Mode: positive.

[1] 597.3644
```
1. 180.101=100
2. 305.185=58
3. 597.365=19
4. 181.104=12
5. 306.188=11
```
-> Likely Stercobilinogen, CCC1C(=O)NC(Cc2[nH]c(Cc3[nH]c(CC4NC(=O)C(C)C4CC)c(C)c3CCC(=O)O)c(CCC(=O)O)c2C)C1C (C33H48N4O6, [M+H]+). Class: Tetrapyrroles and derivatives. Confidence 0.72. RT 4.7 min.
Chance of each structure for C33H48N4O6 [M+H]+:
- Stercobilinogen, CCC1C(=O)NC(Cc2[nH]c(Cc3[nH]c(CC4NC(=O)C(C)C4CC)c(C)c3CCC(=O)O)c(CCC(=O)O)c2C)C1C: 0.72
- not listed: 0.28
Peaks:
- 180.101: C10H14NO2+
- 305.185: C20H23N3+•
- 597.365: precursor

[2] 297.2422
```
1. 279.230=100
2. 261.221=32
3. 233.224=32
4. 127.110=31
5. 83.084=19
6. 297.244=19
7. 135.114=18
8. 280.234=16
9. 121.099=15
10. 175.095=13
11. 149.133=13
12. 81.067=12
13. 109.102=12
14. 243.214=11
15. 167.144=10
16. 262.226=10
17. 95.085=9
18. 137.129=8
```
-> Composition C18H33O3+; not identified further. A better scan would help confirm this. Confidence 0.97. RT 4.8 min.
Peaks:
- 83.084: C6H11+
- 95.085: C7H11+
- 127.110: C8H15O+ (loss of C10H18O2)
- 233.224: C17H29+ (loss of CH2O2 + H2O)
- 279.230: C18H31O2+ (loss of H2O)

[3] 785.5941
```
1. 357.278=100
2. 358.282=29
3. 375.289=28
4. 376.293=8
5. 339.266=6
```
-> Ion formula probably C48H81O8+. A better scan would help confirm this. RT 4.8 min.

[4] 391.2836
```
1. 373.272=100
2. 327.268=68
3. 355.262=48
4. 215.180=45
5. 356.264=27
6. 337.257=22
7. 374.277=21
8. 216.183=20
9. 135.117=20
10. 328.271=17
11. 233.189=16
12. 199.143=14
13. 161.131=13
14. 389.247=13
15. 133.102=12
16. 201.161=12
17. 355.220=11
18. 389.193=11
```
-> Composition C24H39O4+; not identified further. A better scan would help confirm this. RT 4.7 min.

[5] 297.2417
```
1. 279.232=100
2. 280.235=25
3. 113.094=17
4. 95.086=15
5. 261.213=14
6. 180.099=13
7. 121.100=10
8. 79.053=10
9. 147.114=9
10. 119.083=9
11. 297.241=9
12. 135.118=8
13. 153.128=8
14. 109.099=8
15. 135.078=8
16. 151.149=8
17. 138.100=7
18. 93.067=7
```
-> Composition C18H33O3+; not identified further. RT 4.7 min.

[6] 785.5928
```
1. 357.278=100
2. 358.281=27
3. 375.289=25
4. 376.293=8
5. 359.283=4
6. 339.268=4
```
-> Composition C48H81O8+; not identified further. A better scan would help confirm this. RT 4.9 min.

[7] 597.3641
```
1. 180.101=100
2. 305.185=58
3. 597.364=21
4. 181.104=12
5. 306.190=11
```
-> Likely Stercobilinogen, CCC1C(=O)NC(Cc2[nH]c(Cc3[nH]c(CC4NC(=O)C(C)C4CC)c(C)c3CCC(=O)O)c(CCC(=O)O)c2C)C1C (C33H48N4O6, [M+H]+). Class: Tetrapyrroles and derivatives. Confidence 0.72. RT 4.7 min.
Chance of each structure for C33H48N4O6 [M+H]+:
- Stercobilinogen, CCC1C(=O)NC(Cc2[nH]c(Cc3[nH]c(CC4NC(=O)C(C)C4CC)c(C)c3CCC(=O)O)c(CCC(=O)O)c2C)C1C: 0.72
- not listed: 0.28
Peaks:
- 180.101: C10H14NO2+
- 305.185: C20H23N3+•
- 597.364: precursor

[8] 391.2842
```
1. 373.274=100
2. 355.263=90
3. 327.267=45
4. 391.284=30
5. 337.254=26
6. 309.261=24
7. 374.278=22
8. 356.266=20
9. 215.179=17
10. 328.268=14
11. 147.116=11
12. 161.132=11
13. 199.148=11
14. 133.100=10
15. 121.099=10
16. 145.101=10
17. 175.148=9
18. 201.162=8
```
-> Composition C24H39O4+; not identified further. A better scan would help confirm this. RT 4.7 min.

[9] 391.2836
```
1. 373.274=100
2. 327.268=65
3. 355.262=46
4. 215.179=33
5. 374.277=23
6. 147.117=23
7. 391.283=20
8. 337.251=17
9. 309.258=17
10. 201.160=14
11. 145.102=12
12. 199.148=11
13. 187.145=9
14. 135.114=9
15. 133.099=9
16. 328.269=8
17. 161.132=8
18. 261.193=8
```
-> Composition C24H39O4+; not identified further. A better scan would help confirm this. RT 4.6 min.

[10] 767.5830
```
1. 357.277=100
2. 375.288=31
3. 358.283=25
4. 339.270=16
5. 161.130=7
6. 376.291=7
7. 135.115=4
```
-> [M+H]+ of C48H78O7; a weak lead is CC(CCC(=O)OC1CCC2(C)C(CCC3C2CC(O)C2(C)C(C(C)CCC(=O)O)CCC32)C1)C1CCC2C3CCC4CC(O)CCC4(C)C3CC(O)C12C or something close to it. Class: Steroids and steroid derivatives. Confidence 0.52. RT 4.9 min.
Chance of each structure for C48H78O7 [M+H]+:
- CC(CCC(=O)OC1CCC2(C)C(C1)CC(O)C1C2CCC2(C)C(C(C)CCC(=O)O)CCC12)C1CCC2C3C(O)CC4CC(O)CCC4(C)C3CCC12C: 0.12
- CC(CCC(=O)OC1CCC2(C)C(CCC3C2CC(O)C2(C)C(C(C)CCC(=O)O)CCC32)C1)C1CCC2C3CCC4CC(O)CCC4(C)C3CC(O)C12C: 0.08
- CC(CCC(=O)O)C1CCC2C3C(O)CC4CC(OC(=O)CCC(C)C5CCC6C7CCC8CC(O)CCC8(C)C7CC(O)C56C)CCC4(C)C3CCC12C: 0.03
- CC(CCC(=O)OC1CCC2(C)C(C1)CC(O)C1C2CCC2(C)C(C(C)CCC(=O)O)CCC12)C1CCC2C3CC(O)C4CC(O)CCC4(C)C3CCC12C: 0.03
- CC(CCC(=O)OC1CC2CC(O)CCC2(C)C2CCC3(C)C(C(C)CCC(=O)O)CCC3C12)C1CCC2C3C(O)CC4CC(O)CCC4(C)C3CCC12C: 0.03
- not listed: 0.71
Peaks:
- 135.115: C10H15+
- 161.130: C12H17+
- 357.277: C24H37O2+
- 375.288: C24H39O3+

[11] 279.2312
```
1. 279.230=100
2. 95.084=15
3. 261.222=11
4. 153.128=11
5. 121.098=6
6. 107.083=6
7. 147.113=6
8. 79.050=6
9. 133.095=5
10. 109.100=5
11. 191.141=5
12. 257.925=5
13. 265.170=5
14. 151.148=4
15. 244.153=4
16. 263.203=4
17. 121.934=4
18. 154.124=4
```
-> Composition C18H31O2+; not identified further. RT 4.7 min.

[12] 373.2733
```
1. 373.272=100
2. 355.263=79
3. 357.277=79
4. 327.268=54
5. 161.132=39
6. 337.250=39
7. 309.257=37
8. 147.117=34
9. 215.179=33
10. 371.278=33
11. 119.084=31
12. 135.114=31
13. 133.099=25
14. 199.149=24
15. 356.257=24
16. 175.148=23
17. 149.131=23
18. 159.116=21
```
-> Composition C24H37O3+; not identified further. RT 4.7 min.

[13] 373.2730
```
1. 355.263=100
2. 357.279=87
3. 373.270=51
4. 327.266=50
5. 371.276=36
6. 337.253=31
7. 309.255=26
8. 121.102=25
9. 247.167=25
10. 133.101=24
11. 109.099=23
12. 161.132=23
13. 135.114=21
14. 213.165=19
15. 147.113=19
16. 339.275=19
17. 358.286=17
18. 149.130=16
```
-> Composition C24H37O3+; not identified further. RT 4.7 min.

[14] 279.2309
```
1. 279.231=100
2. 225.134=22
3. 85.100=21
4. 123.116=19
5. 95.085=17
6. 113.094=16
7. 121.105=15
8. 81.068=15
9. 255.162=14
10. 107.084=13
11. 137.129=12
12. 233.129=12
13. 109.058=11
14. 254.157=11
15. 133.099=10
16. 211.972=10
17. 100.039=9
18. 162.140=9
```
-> Ion formula probably C18H31O2+. RT 4.7 min.

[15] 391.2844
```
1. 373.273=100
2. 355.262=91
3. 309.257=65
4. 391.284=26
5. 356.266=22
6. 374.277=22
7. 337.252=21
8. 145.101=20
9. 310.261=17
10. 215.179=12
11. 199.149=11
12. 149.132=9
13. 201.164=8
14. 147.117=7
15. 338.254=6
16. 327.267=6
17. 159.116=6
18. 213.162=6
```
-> Composition C24H39O4+; not identified further. A better scan would help confirm this. RT 4.9 min.

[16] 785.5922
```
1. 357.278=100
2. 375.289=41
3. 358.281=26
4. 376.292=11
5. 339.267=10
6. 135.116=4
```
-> Composition C48H81O8+; not identified further. A better scan would help confirm this. RT 4.9 min.

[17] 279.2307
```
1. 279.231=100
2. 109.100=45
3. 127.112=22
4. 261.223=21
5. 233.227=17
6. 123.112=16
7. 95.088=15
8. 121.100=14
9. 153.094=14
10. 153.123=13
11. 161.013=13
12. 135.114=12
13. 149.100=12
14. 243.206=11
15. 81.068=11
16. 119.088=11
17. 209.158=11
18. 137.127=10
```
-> Composition C18H31O2+; not identified further. RT 4.8 min.

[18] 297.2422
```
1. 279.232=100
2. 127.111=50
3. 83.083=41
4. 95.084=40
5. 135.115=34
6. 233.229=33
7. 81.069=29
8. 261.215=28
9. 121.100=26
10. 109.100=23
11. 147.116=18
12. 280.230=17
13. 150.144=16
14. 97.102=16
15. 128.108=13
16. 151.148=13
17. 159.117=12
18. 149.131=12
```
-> Composition C18H33O3+; not identified further. RT 4.8 min.

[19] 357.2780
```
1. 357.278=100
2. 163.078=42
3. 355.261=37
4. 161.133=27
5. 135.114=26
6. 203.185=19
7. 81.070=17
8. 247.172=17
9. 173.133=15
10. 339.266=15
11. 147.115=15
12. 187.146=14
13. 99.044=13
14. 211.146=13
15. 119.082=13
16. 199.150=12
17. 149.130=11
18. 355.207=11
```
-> Composition C24H37O2+; not identified further. RT 4.7 min.

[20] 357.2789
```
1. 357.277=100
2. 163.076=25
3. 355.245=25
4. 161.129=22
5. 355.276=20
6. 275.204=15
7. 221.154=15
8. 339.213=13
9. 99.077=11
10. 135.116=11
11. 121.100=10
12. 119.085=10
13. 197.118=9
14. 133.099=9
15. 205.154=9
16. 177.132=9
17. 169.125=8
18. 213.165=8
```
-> Composition C24H37O2+; not identified further. A better scan would help confirm this. RT 4.7 min.

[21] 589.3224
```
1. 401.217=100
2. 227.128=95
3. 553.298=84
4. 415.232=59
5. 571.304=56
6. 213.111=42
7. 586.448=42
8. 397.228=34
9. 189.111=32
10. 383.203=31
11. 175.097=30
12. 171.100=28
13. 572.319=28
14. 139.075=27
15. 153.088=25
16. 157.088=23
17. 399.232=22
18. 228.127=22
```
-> Composition C29H49O12+; not identified further. A better scan would help confirm this. RT 4.9 min.

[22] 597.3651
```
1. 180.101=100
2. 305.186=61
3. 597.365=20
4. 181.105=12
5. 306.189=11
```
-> Likely Stercobilinogen, CCC1C(=O)NC(Cc2[nH]c(Cc3[nH]c(CC4NC(=O)C(C)C4CC)c(C)c3CCC(=O)O)c(CCC(=O)O)c2C)C1C (C33H48N4O6, [M+H]+). Class: Tetrapyrroles and derivatives. Confidence 0.72. RT 4.7 min.
Chance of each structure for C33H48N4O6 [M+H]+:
- Stercobilinogen, CCC1C(=O)NC(Cc2[nH]c(Cc3[nH]c(CC4NC(=O)C(C)C4CC)c(C)c3CCC(=O)O)c(CCC(=O)O)c2C)C1C: 0.72
- not listed: 0.28
Peaks:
- 180.101: C10H14NO2+
- 305.186: C20H23N3+•
- 597.365: precursor

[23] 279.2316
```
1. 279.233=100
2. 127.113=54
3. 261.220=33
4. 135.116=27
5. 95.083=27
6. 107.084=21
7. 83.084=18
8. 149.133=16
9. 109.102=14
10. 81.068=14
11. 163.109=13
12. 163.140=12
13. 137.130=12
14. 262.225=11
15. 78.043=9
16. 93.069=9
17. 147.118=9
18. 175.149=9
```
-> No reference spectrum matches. Formula: undetermined. Mass differences fit H2O to 261.220. Small ions: 135.116 C10H15+, 107.084 C8H11+, 93.069 C7H9+. RT 4.8 min.

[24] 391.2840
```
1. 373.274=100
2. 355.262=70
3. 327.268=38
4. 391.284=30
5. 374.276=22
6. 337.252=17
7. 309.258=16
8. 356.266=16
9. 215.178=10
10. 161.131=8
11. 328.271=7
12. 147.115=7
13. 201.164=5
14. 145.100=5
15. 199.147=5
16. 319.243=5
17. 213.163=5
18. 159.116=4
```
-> Composition C24H39O4+; not identified further. A better scan would help confirm this. RT 4.7 min.

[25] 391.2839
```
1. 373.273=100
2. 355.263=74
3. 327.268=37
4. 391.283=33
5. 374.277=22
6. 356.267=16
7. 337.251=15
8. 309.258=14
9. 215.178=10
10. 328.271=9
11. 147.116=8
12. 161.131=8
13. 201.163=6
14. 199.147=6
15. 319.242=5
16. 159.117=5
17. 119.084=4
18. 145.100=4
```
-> Composition C24H39O4+; not identified further. A better scan would help confirm this. RT 4.7 min.

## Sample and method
Species: Homo sapiens
Mass spectrometer: maXis
Material: feces
Project: Danone fermentation study
Tags: fecal, fermentation, fermented foods
